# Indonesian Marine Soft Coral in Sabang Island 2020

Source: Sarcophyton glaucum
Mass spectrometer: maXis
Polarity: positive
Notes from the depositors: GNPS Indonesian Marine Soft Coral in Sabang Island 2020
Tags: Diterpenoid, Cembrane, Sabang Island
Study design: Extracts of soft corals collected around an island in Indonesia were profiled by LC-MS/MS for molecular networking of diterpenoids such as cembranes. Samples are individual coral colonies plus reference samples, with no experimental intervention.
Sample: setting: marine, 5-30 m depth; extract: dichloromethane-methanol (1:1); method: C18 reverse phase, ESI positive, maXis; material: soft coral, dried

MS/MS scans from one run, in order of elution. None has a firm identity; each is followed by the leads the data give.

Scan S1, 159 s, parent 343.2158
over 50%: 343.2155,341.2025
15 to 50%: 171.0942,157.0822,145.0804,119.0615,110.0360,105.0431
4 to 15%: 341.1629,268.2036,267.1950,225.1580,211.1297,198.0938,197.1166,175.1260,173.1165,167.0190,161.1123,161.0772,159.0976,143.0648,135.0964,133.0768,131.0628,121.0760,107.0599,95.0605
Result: Fragments with one fitting formula: 107.0599 C6H7N2+, 95.0605 C5H7N2+. No confident formula. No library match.

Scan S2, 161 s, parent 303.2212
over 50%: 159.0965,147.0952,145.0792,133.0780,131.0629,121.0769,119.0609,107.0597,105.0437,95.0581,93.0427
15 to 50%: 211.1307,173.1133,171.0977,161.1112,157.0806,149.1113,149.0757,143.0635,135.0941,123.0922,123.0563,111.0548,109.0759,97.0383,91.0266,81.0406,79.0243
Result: No confident formula. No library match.

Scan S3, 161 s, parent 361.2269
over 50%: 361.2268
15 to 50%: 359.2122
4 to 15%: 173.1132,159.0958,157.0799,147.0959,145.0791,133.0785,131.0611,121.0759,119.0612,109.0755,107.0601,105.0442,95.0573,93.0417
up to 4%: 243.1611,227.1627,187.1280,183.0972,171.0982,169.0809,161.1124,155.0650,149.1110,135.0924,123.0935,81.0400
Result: Fragments with one fitting formula: 109.0755 C6H9N2+, 107.0601 C6H7N2+, 105.0442 C6H5N2+. Formula candidates: C24H29N2O+ (33% of fragment height). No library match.

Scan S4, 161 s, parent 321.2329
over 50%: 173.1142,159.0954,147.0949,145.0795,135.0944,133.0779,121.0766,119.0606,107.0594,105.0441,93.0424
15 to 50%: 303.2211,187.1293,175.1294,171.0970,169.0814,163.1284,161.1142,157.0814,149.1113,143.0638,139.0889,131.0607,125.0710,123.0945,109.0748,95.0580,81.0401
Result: Neutral losses: H2O to 303.2211. Fragments with one fitting formula: 119.0606 C7H7N2+. No confident formula. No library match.

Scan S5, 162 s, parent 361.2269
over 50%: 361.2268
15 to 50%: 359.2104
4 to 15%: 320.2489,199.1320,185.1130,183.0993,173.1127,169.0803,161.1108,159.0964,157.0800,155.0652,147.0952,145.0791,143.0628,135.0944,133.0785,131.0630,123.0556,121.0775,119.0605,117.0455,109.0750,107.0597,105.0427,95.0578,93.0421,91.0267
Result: Fragments with one fitting formula: 123.0556 C6H7N2O+, 119.0605 C7H7N2+. No confident formula. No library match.

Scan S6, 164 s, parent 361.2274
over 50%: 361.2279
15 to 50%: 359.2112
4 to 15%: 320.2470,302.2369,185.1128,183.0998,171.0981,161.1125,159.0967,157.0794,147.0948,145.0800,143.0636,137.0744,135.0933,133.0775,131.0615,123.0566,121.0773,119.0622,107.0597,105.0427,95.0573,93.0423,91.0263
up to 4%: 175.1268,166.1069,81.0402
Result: No confident formula. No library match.

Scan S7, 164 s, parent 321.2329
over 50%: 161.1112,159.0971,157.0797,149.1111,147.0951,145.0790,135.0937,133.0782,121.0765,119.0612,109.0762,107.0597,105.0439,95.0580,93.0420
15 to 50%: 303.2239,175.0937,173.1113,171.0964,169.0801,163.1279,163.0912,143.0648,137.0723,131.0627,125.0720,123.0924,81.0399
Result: Fragments with one fitting formula: 109.0762 C6H9N2+. No confident formula. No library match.

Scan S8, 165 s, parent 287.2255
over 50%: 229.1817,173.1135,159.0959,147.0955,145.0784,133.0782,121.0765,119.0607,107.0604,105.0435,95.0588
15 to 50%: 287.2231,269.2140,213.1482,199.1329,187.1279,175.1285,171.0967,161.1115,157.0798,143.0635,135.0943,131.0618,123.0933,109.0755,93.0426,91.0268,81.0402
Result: Neutral losses: H2O to 269.2140. Formula candidates: C16H32ClN2+ (29% of fragment height). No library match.

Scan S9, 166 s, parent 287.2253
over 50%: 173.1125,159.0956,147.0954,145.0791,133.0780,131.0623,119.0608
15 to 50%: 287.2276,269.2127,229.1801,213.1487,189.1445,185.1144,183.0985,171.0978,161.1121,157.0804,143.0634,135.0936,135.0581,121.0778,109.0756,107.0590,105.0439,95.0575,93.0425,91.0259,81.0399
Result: Fragments with one fitting formula: 119.0608 C7H7N2+. No confident formula. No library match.

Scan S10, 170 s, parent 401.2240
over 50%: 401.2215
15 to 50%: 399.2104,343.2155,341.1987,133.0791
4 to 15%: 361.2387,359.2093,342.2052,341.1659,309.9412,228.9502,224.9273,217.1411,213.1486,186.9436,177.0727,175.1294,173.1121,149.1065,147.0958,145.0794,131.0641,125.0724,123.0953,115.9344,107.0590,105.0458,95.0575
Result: No confident formula. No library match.

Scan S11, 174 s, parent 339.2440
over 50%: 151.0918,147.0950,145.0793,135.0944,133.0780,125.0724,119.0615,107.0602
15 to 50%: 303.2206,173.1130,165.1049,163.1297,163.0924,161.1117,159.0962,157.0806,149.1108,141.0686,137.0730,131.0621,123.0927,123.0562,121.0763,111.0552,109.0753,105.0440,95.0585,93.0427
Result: Fragments with one fitting formula: 111.0552 C5H7N2O+, 107.0602 C6H7N2+. No confident formula. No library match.

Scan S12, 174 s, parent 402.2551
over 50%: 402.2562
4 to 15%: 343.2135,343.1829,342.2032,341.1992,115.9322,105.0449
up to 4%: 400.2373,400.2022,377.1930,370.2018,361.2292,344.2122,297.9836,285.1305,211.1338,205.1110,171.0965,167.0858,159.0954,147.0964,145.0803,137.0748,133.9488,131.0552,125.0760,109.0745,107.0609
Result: Fragments with one fitting formula: 107.0609 C6H7N2+, 105.0449 C6H5N2+. No confident formula. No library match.

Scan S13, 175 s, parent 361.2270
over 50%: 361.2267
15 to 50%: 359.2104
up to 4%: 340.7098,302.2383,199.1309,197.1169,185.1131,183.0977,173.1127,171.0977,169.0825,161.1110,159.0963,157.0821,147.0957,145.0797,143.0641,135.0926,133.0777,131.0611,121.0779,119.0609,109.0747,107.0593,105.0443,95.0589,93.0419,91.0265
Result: Fragments with one fitting formula: 119.0609 C7H7N2+, 105.0443 C6H5N2+. No confident formula. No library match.

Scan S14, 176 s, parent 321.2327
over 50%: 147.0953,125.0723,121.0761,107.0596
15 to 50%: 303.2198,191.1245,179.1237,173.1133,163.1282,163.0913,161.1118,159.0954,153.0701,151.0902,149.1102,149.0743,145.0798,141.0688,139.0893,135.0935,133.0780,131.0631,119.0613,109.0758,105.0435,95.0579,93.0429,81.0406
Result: Fragments with one fitting formula: 153.0701 C12H9+, 109.0758 C6H9N2+. No confident formula. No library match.

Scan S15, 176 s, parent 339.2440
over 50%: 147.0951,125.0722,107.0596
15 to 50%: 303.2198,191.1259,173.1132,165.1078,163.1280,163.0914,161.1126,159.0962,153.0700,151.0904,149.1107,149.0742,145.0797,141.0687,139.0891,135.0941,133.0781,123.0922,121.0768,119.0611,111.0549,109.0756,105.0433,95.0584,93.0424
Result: Fragments with one fitting formula: 123.0922 C7H11N2+, 111.0549 C5H7N2O+, 109.0756 C6H9N2+. No confident formula. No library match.
